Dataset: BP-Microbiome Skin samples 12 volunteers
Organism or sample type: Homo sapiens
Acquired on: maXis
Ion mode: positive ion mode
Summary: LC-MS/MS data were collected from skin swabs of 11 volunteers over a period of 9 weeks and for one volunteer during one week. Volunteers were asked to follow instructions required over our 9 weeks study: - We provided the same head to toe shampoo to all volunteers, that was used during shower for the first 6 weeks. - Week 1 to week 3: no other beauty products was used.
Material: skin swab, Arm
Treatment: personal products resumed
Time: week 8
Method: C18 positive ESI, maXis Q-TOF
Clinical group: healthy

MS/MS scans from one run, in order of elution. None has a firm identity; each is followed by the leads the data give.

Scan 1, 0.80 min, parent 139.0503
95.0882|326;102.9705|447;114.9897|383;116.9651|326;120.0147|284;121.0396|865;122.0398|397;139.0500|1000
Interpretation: Likely formula C6H6N2O2 ([M+H]+, ion C6H7N2O2+). Much of the strong signal is not assigned to this ion.

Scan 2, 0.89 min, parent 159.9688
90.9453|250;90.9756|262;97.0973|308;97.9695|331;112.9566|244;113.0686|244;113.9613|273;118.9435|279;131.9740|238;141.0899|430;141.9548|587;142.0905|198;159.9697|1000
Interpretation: Tentative composition C4H2NO4S+. A better scan would help confirm this.

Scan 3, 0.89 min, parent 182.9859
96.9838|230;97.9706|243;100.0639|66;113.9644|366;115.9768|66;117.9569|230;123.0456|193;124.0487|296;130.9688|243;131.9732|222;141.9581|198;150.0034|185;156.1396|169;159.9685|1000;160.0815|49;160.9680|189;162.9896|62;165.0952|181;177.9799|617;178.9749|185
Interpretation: Reads as inorganic or metal-containing ion. A better scan would help confirm this. Estimated probability 0.78.

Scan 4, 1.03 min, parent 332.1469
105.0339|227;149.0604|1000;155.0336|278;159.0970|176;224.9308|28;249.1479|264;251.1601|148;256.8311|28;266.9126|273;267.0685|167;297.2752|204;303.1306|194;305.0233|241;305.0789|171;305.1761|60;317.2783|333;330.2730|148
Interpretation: Ion formula C18H22NO5+; adduct and structure open. A better scan would help confirm this.

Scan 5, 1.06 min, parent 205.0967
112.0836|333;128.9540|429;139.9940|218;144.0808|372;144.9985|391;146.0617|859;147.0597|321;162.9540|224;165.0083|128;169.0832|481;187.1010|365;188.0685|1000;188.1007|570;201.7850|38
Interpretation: Tentative composition C11H13N2O2+. Much of the strong signal is not assigned to this ion.

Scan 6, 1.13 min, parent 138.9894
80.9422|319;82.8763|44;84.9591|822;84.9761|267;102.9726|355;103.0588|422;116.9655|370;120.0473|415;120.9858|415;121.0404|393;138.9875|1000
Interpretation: Reads as inorganic or metal-containing ion. A better scan would help confirm this. Estimated probability 0.74.

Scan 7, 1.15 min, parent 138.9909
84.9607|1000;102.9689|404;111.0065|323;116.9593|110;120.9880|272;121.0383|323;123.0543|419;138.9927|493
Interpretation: Reads as calcium adduct ion (CaCH7O5+). A better scan would help confirm this. Estimated probability 0.82.

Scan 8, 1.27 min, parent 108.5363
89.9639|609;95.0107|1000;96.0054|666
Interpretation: Reads as inorganic or metal-containing ion. A better scan would help confirm this. Estimated probability 0.76.
